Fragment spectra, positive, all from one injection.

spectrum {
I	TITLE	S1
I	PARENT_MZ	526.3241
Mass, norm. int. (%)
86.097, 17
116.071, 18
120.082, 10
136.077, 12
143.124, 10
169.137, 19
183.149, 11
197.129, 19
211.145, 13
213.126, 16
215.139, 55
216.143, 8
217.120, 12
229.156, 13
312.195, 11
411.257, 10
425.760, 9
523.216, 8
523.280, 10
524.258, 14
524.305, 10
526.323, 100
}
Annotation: Ion C25H44N5O7+, likely [M+H]+ of C25H43N5O7; structure open. Class: Polypeptides. A better scan would help confirm this. tR 176 s.
Peak assignments: m/z 86.097 C5H12N+ | m/z 116.071 C5H10NO2+ | m/z 120.082 C8H10N+ | m/z 136.077 C8H10NO+ | m/z 183.149 C10H19N2O+ | m/z 197.129 C10H17N2O2+ | m/z 211.145 C11H19N2O2+ | m/z 213.126 C10H17N2O3+ | m/z 215.139 C10H19N2O3+ | m/z 217.120 C9H17N2O4+ | m/z 229.156 C11H21N2O3+ | m/z 312.195 C15H26N3O4+ | m/z 526.323 C25H44N5O7+ precursor

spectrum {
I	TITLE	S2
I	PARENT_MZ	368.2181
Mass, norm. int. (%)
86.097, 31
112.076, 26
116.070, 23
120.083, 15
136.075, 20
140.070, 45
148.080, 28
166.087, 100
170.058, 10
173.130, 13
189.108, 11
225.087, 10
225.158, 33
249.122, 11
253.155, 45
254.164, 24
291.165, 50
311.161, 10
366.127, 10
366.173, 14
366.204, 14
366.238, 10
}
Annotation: Ion C18H30N3O5+, likely [M+H]+ of C18H29N3O5; structure open. Class: Polypeptides. tR 176 s.
Ranked candidates for C18H29N3O5 [M+H]+: CCC(C)C(NC(=O)C1CCCN1C(C)=O)C(=O)N1CCCC1C(=O)O (in silico): 9% | CC(=O)N1CCCC1C(=O)NC(CC(C)C)C(=O)N1CCCC1C(=O)O (in silico): 5% | something else: 86%
Peak assignments: m/z 86.097 C5H12N+ | m/z 112.076 C6H10NO+ | m/z 116.070 C5H10NO2+ | m/z 136.075 C8H10NO+ | m/z 140.070 C7H10NO2+ | m/z 166.087 C9H12NO2+ | m/z 173.130 C8H17N2O2+ | m/z 225.087 C10H13N2O4+ | m/z 249.122 C13H17N2O3+ | m/z 253.155 C13H21N2O3+ | m/z 311.161 C15H23N2O5+ (loss of C3H7N)

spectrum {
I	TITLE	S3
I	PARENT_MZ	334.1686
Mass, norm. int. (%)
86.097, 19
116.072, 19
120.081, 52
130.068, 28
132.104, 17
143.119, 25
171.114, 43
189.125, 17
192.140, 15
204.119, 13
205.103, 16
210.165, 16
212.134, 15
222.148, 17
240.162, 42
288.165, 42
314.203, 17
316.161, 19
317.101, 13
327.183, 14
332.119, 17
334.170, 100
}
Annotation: Ion formula C15H28NO5S+; adduct and structure open. A better scan would help confirm this. tR 169 s.

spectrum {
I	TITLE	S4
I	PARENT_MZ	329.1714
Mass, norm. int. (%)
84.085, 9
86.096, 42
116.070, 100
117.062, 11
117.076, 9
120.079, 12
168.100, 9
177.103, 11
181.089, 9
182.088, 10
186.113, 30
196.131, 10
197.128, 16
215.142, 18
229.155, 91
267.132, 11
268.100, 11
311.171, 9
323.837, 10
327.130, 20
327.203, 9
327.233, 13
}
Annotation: Best ion formula, uncertain: C15H25N2O6+. A better scan would help confirm this. tR 165 s.
Peak assignments: m/z 86.096 C5H12N+ | m/z 116.070 C5H10NO2+ | m/z 177.103 C10H13N2O+ | m/z 186.113 C9H16NO3+ | m/z 197.128 C10H17N2O2+ | m/z 215.142 C10H19N2O3+ | m/z 229.155 C11H21N2O3+ | m/z 267.132 C13H19N2O4+ (loss of C2H6O2)

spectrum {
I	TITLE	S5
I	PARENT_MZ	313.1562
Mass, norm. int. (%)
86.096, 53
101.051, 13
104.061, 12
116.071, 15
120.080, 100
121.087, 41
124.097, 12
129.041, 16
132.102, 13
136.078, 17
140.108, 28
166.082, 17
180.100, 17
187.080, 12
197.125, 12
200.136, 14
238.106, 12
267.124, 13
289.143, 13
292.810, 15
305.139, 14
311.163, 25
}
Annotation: Ion C18H21N2O3+, likely [M+H]+ of C18H20N2O3; structure open. Class: Carboxylic acids and derivatives. tR 166 s.
Ranked candidates for C18H20N2O3 [M+H]+: Phe-Phe, NC(Cc1ccccc1)C(=O)NC(Cc1ccccc1)C(=O)O: 26% | something else: 74%
Peak assignments: m/z 86.096 C5H12N+ | m/z 116.071 C5H10NO2+ | m/z 120.080 C8H10N+ | m/z 121.087 C5H13O3+ | m/z 132.102 C6H14NO2+ | m/z 140.108 C8H14NO+

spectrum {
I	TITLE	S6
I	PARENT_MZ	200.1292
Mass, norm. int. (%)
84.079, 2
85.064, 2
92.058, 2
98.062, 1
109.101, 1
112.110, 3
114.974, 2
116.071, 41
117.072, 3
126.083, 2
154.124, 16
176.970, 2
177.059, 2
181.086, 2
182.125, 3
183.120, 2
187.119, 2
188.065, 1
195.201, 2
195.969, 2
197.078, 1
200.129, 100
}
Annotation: Ion C10H18NO3+, likely [M+H]+ of C10H17NO3; structure open. A better scan would help confirm this. tR 176 s.
Peak assignments: m/z 85.064 C5H9O+ | m/z 116.071 C5H10NO2+ (loss of C5H8O) | m/z 154.124 C9H16NO+ (loss of CH2O2) | m/z 200.129 C10H18NO3+ precursor

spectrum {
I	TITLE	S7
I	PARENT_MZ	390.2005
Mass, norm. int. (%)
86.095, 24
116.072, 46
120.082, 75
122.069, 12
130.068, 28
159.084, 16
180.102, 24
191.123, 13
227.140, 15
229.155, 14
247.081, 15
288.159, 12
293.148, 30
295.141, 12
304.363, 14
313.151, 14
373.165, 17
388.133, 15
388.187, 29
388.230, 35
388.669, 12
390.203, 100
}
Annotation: Best ion formula, uncertain: C20H28N3O5+. This spectrum alone may not be enough to confirm it. tR 177 s.
Peak assignments: m/z 86.095 C5H12N+ | m/z 116.072 C5H10NO2+ | m/z 120.082 C8H10N+ | m/z 180.102 C10H14NO2+ | m/z 227.140 C11H19N2O3+ | m/z 229.155 C11H21N2O3+ | m/z 293.148 C15H21N2O4+ (loss of C5H7NO) | m/z 390.203 C20H28N3O5+ precursor

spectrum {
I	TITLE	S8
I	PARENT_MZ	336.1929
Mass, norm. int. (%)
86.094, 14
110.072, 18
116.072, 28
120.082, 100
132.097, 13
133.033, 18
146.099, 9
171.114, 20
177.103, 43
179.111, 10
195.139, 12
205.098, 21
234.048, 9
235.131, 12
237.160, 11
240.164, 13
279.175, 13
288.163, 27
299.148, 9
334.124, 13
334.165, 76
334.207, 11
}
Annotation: Ion C17H26N3O4+, likely [M+H]+ of C17H25N3O4; structure open. A better scan would help confirm this. tR 172 s.
Ranked candidates for C17H25N3O4 [M+H]+: Phe-Ala-Val, CC(NC(=O)C(N)Cc1ccccc1)C(=O)NC(C(=O)O)C(C)C: 12% | Phe-Gly-Leu, CC(C)CC(NC(=O)CNC(=O)C(N)Cc1ccccc1)C(=O)O: 9% | Leu-Gly-Phe, CC(C)CC(N)C(=O)NCC(=O)NC(Cc1ccccc1)C(=O)O: 7% | Gly-Phe-Ile, CCC(C)C(NC(=O)C(Cc1ccccc1)NC(=O)CN)C(=O)O: 7% | Phe-Gly-Ile, CCC(C)C(NC(=O)CNC(=O)C(N)Cc1ccccc1)C(=O)O: 5% | something else: 60%
Peak assignments: m/z 110.072 C5H8N3+ | m/z 116.072 C5H10NO2+ | m/z 120.082 C8H10N+ | m/z 171.114 C8H15N2O2+ | m/z 177.103 C10H13N2O+ | m/z 195.139 C12H19O2+ | m/z 205.098 C11H13N2O2+ | m/z 237.160 C13H21N2O2+ (loss of C4H5NO2)

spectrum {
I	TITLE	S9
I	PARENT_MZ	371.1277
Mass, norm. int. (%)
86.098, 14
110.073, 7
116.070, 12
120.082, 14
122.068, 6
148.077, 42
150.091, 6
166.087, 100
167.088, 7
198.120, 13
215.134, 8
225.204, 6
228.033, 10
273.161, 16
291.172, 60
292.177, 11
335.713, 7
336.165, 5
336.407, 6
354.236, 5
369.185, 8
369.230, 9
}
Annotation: Candidate ion formulas, none certain: C16H23N2O6S+ 0.09. Mass differences fit SO3 to 291.172. Low-mass fragments fit 120.082 C8H10N+, 116.070 C5H10NO2+, 86.098 C5H12N+. tR 177 s.

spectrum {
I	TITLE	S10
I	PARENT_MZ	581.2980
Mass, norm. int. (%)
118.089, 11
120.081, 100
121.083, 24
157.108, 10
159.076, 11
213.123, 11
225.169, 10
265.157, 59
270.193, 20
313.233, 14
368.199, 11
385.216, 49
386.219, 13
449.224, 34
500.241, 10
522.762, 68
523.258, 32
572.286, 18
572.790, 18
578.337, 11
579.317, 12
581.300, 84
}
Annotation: Unknown. tR 173 s.

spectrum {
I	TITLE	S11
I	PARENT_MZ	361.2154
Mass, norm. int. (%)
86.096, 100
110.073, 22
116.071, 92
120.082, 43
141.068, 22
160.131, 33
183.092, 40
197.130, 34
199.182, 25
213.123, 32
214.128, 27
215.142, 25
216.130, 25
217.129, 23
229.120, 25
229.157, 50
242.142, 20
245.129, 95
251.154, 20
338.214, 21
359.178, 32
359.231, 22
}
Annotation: Low-mass fragments fit 116.071 C5H10NO2+, 86.096 C5H12N+. Commonly read as 86.096 (leucine or isoleucine immonium), though other structures fit. tR 171 s.

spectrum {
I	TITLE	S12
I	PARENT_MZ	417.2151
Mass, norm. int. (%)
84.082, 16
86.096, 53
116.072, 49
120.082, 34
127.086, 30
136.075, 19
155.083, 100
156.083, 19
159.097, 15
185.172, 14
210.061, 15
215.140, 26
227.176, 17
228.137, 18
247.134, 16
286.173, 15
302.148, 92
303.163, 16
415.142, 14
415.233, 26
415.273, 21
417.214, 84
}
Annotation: Ion C21H29N4O5+, likely [M+H]+ of C21H28N4O5; structure open. Class: Polypeptides. A better scan would help confirm this. tR 164 s.
Ranked candidates for C21H28N4O5 [M+H]+: NCC(=O)N1CCCC1C(=O)NC(Cc1ccccc1)C(=O)N1CCCC1C(=O)O (in silico): 13% | something else: 87%
Peak assignments: m/z 84.082 C5H10N+ | m/z 86.096 C5H12N+ | m/z 116.072 C5H10NO2+ | m/z 120.082 C8H10N+ | m/z 127.086 C6H11N2O+ | m/z 136.075 C8H10NO+ | m/z 155.083 C7H11N2O2+ | m/z 156.083 C11H10N+ | m/z 215.140 C10H19N2O3+ | m/z 227.176 C12H23N2O2+ | m/z 247.134 C15H19O3+ | m/z 417.214 C21H29N4O5+ precursor

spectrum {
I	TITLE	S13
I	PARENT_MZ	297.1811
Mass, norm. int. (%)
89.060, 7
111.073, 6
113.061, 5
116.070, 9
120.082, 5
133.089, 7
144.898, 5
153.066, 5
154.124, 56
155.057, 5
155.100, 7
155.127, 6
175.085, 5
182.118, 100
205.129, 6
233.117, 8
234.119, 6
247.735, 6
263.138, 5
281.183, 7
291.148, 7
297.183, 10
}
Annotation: Ion C15H25N2O4+, likely [M+H]+ of C15H24N2O4; structure open. A better scan would help confirm this. tR 179 s.
Peak assignments: m/z 113.061 C6H9O2+ | m/z 116.070 C5H10NO2+ | m/z 120.082 C8H10N+ | m/z 153.066 C7H9N2O2+ | m/z 154.124 C9H16NO+ | m/z 182.118 C10H16NO2+ | m/z 233.117 C14H17O3+ (loss of CH8N2O) | m/z 263.138 C14H19N2O3+ (loss of CH6O) | m/z 297.183 C15H25N2O4+ precursor

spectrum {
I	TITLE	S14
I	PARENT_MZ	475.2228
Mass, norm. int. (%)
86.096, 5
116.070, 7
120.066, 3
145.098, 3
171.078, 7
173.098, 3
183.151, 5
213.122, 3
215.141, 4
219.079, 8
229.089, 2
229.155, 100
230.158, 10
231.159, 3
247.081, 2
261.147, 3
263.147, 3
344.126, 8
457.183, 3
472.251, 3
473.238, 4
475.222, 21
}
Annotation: Ion C20H35N4O7S+, likely [M+H]+ of C20H34N4O7S; structure open. A better scan would help confirm this. tR 165 s.
Ranked candidates for C20H34N4O7S [M+H]+: CCC(C)C(NC(=O)C1CCCN1C(=O)C(CCSC)NC(=O)C(N)CC(=O)O)C(=O)O (in silico): 8% | CSCCC(NC(=O)C(N)CC(=O)O)C(=O)N1CCCC1C(=O)NC(CC(C)C)C(=O)O (in silico): 3% | something else: 89%
Peak assignments: m/z 86.096 C5H12N+ | m/z 116.070 C5H10NO2+ | m/z 171.078 C7H11N2O3+ | m/z 183.151 C10H19N2O+ | m/z 229.155 C11H21N2O3+ | m/z 344.126 C14H22N3O5S+ | m/z 475.222 C20H35N4O7S+ precursor

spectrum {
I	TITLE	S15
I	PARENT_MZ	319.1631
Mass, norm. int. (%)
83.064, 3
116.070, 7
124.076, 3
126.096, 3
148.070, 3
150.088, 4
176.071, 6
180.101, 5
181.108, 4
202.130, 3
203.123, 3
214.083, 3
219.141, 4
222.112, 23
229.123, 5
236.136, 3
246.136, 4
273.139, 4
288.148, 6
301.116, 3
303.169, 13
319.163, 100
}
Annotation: Best ion formula, uncertain: C17H23N2O4+. A better scan would help confirm this. tR 180 s.
Peak assignments: m/z 116.070 C5H10NO2+ | m/z 124.076 C7H10NO+ | m/z 176.071 C10H10NO2+ | m/z 180.101 C10H14NO2+ | m/z 219.141 C14H19O2+ | m/z 222.112 C12H16NO3+ (loss of C5H7NO) | m/z 229.123 C15H17O2+ (loss of C2H6N2O2) | m/z 319.163 C17H23N2O4+ precursor

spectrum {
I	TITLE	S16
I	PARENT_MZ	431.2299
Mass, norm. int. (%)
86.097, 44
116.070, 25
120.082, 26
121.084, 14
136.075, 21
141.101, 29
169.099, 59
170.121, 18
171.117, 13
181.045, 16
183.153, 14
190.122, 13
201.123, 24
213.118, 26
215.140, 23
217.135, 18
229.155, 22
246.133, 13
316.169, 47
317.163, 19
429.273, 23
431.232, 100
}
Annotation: Best ion formula, uncertain: C22H31N4O5+. A better scan would help confirm this. tR 167 s.
Peak assignments: m/z 86.097 C5H12N+ | m/z 116.070 C5H10NO2+ | m/z 120.082 C8H10N+ | m/z 136.075 C8H10NO+ | m/z 141.101 C7H13N2O+ | m/z 169.099 C8H13N2O2+ | m/z 171.117 C13H15+ | m/z 201.123 C9H17N2O3+ | m/z 213.118 C5H17N4O5+ | m/z 215.140 C10H19N2O3+ | m/z 217.135 C13H17N2O+ | m/z 229.155 C11H21N2O3+ | m/z 246.133 C11H20NO5+ | m/z 431.232 C22H31N4O5+ precursor

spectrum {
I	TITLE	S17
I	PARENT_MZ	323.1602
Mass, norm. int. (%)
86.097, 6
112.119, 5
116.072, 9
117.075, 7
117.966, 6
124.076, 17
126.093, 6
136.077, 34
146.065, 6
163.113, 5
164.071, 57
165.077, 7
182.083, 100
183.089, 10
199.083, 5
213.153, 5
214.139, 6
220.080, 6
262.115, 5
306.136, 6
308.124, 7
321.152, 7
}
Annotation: Best ion formula, uncertain: C16H23N2O5+. tR 164 s.
Peak assignments: m/z 86.097 C5H12N+ | m/z 116.072 C5H10NO2+ | m/z 124.076 C7H10NO+ | m/z 126.093 C7H12NO+ | m/z 136.077 C8H10NO+ | m/z 163.113 C11H15O+ | m/z 164.071 C9H10NO2+ | m/z 182.083 C9H12NO3+ | m/z 306.136 C16H20NO5+ (loss of NH3)

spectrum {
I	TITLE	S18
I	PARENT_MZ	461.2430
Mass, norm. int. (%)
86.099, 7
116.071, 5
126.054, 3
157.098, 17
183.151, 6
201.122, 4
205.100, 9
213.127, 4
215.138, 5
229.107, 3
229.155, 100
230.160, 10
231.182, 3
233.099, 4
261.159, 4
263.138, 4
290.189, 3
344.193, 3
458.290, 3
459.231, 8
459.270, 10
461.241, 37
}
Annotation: Ion C20H37N4O6S+, likely [M+H]+ of C20H36N4O6S; structure open. Class: Carboxylic acids and derivatives. tR 179 s.
Ranked candidates for C20H36N4O6S [M+H]+: CCC(C)C(NC(=O)C1CCCN1C(=O)C(CCSC)NC(=O)C(N)C(C)O)C(=O)O (in silico): 8% | CSCCC(NC(=O)C(N)C(C)O)C(=O)N1CCCC1C(=O)NC(CC(C)C)C(=O)O (in silico): 3% | something else: 89%
Peak assignments: m/z 116.071 C5H10NO2+ | m/z 157.098 C7H13N2O2+ | m/z 183.151 C10H19N2O+ | m/z 215.138 C10H19N2O3+ | m/z 229.155 C11H21N2O3+ | m/z 461.241 C20H37N4O6S+ precursor

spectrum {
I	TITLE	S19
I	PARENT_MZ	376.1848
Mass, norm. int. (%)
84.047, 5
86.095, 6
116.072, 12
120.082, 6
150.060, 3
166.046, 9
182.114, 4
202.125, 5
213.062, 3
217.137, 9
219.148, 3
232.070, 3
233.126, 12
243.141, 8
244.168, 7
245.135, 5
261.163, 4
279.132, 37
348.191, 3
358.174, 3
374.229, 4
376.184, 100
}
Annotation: Ion C19H26N3O5+, likely [M+H]+ of C19H25N3O5; structure open. A better scan would help confirm this. tR 168 s.
Peak assignments: m/z 86.095 C5H12N+ | m/z 116.072 C5H10NO2+ | m/z 120.082 C8H10N+ | m/z 166.046 C3H8N3O5+ | m/z 182.114 C5H16N3O4+ | m/z 202.125 C13H16NO+ | m/z 217.137 C13H17N2O+ | m/z 219.148 C13H19N2O+ | m/z 243.141 C16H19O2+ | m/z 244.168 C11H22N3O3+ | m/z 261.163 C15H21N2O2+ | m/z 348.191 C18H26N3O4+ (loss of CO) | m/z 358.174 C19H24N3O4+ (loss of H2O) | m/z 376.184 C19H26N3O5+ precursor

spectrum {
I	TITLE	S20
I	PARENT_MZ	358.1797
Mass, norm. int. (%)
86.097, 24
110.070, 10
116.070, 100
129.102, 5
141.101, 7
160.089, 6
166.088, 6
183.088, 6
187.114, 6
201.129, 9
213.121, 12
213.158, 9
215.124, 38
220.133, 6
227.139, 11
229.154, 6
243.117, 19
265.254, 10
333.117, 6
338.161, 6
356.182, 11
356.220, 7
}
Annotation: Ion C16H28N3O4S+, likely [M+H]+ of C16H27N3O4S; structure open. A better scan would help confirm this. tR 173 s.
Peak assignments: m/z 86.097 C5H12N+ | m/z 116.070 C5H10NO2+ | m/z 129.102 C6H13N2O+ | m/z 141.101 C7H13N2O+ | m/z 166.088 C9H12NO2+ | m/z 187.114 C13H15O+ | m/z 201.129 C14H17O+ | m/z 215.124 C10H19N2OS+ | m/z 220.133 C13H18NO2+ | m/z 227.139 C11H19N2O3+ | m/z 229.154 C11H21N2O3+ | m/z 243.117 C11H19N2O2S+

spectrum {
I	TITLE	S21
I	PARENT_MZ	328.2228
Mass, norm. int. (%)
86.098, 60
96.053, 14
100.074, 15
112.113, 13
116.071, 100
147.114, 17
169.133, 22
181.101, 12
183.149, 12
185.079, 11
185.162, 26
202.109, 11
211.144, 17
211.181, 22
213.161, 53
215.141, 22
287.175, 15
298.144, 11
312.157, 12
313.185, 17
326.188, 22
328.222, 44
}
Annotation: Ion C16H30N3O4+, likely [M+H]+ of C16H29N3O4; structure open. tR 173 s.
Ranked candidates for C16H29N3O4 [M+H]+: Ile-Val-Pro, CCC(C)C(N)C(=O)NC(C(=O)N1CCCC1C(=O)O)C(C)C: 21% | Leu-Val-Pro, CC(C)CC(N)C(=O)NC(C(=O)N1CCCC1C(=O)O)C(C)C: 12% | Val-Ile-Pro, CCC(C)C(NC(=O)C(N)C(C)C)C(=O)N1CCCC1C(=O)O: 11% | Val-Leu-Pro, CC(C)CC(NC(=O)C(N)C(C)C)C(=O)N1CCCC1C(=O)O: 5% | something else: 51%
Peak assignments: m/z 86.098 C5H12N+ | m/z 112.113 C7H14N+ | m/z 116.071 C5H10NO2+ | m/z 147.114 C6H15N2O2+ | m/z 169.133 C9H17N2O+ | m/z 181.101 C14H13+ | m/z 183.149 C10H19N2O+ | m/z 202.109 C9H16NO4+ | m/z 211.144 C11H19N2O2+ | m/z 211.181 C12H23N2O+ | m/z 213.161 C11H21N2O2+ | m/z 215.141 C10H19N2O3+ | m/z 328.222 C16H30N3O4+ precursor

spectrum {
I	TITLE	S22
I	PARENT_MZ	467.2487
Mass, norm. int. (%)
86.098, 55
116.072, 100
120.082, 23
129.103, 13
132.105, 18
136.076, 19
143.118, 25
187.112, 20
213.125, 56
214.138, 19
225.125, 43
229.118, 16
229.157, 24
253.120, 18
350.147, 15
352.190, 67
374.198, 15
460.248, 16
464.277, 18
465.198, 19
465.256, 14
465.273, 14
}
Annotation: Low-mass fragments fit 116.072 C5H10NO2+, 86.098 C5H12N+. Commonly read as 86.098 (leucine or isoleucine immonium), though other structures fit. tR 170 s.

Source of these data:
Source: Mus musculus
Acquired on: maXis
Material: feces
Health: FVB NASH driven HCC, CD8ko
Strain: B6
Time: 6 months
Genotype: Cd8a knockout
Treatment: high-fat diet
Extract: ethanol-water (9:1)
Method: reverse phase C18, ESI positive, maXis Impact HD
Antibiotics: none
Data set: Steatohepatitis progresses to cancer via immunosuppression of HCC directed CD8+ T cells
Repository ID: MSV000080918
